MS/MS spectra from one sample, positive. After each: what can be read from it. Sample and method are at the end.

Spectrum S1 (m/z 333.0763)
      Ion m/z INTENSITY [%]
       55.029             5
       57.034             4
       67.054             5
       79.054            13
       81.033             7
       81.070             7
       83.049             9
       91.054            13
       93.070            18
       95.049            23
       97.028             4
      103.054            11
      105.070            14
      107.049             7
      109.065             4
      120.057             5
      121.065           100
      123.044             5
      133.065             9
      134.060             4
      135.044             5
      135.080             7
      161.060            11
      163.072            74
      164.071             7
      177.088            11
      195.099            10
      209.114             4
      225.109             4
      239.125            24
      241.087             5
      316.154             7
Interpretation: Ion formula probably C20H13O5+. This scan alone may not settle the call. Elutes at 3.3 min.

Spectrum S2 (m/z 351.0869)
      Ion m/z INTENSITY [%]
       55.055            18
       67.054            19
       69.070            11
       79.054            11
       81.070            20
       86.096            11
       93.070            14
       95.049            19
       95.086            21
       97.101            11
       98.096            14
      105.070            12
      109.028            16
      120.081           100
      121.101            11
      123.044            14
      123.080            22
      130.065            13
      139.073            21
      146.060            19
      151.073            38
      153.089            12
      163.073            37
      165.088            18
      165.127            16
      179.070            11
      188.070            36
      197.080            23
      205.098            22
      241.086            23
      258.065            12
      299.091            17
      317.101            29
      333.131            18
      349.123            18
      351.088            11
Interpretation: Fragments with one fitting formula: 120.081 C8H10N+, 95.086 C7H11+, 81.070 C6H9+. Possible markers: 120.081 (phenylalanine immonium). No confident formula. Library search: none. Elutes at 3.3 min.

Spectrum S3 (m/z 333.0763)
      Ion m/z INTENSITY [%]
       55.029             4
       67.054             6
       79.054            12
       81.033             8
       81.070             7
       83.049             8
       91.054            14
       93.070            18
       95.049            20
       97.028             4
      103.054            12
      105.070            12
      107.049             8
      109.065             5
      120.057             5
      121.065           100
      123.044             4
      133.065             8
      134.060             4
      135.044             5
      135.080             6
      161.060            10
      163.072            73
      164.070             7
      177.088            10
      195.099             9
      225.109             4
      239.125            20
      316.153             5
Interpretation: Ion formula probably C20H13O5+. This scan alone may not settle the call. Elutes at 3.3 min.

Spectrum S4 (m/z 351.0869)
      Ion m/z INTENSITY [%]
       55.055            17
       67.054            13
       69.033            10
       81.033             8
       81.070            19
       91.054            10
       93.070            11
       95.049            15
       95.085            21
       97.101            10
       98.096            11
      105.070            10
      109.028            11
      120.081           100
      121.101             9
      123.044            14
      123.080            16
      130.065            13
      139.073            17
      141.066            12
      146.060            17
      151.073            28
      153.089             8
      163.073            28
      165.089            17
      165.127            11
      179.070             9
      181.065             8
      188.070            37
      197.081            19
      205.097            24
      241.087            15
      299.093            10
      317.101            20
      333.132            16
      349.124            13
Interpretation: Fragments with one fitting formula: 120.081 C8H10N+, 95.085 C7H11+, 81.070 C6H9+. Possible markers: 120.081 (phenylalanine immonium). No confident formula. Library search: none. Elutes at 3.3 min.

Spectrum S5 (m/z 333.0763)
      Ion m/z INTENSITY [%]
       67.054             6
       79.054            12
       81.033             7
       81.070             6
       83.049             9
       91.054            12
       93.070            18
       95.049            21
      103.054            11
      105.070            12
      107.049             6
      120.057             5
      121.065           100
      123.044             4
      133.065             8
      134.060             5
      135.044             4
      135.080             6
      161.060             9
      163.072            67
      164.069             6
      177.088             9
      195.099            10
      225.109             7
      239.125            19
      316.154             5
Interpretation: Ion formula probably C20H13O5+. This scan alone may not settle the call. Elutes at 3.3 min.

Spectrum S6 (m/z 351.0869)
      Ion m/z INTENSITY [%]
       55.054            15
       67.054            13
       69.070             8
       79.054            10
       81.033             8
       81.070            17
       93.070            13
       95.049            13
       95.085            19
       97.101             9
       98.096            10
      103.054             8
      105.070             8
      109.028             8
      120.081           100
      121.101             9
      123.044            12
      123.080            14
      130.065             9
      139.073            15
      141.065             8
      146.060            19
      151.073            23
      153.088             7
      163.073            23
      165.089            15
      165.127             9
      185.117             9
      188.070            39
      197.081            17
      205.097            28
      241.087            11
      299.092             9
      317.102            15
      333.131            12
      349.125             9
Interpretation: Fragments with one fitting formula: 120.081 C8H10N+, 95.085 C7H11+, 81.070 C6H9+. Possible markers: 120.081 (phenylalanine immonium). No confident formula. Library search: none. Elutes at 3.3 min.

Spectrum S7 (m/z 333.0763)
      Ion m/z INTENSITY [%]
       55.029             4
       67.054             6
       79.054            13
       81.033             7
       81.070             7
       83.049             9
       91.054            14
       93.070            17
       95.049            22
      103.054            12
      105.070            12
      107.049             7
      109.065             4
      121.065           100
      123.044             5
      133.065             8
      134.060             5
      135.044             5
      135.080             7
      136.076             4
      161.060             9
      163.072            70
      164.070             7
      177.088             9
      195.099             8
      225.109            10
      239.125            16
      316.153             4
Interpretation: Ion formula probably C20H13O5+. This scan alone may not settle the call. Elutes at 3.3 min.

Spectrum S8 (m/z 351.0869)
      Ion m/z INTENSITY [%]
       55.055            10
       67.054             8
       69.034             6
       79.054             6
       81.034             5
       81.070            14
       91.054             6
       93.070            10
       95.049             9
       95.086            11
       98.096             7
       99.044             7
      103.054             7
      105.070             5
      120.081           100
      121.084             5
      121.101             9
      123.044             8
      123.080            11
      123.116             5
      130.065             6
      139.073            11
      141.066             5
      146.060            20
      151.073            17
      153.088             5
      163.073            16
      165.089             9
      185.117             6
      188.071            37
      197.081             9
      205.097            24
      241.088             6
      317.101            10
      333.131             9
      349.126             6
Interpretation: Fragments with one fitting formula: 120.081 C8H10N+, 95.086 C7H11+, 81.070 C6H9+. Possible markers: 120.081 (phenylalanine immonium). No confident formula. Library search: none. Elutes at 3.3 min.

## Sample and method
MS platform: Q Exactive
This injection: run type: pooled QC; method: C18 reverse phase, positive ESI, Q Exactive
Title: Chemical and Genetic Fungal Diversity
Accession: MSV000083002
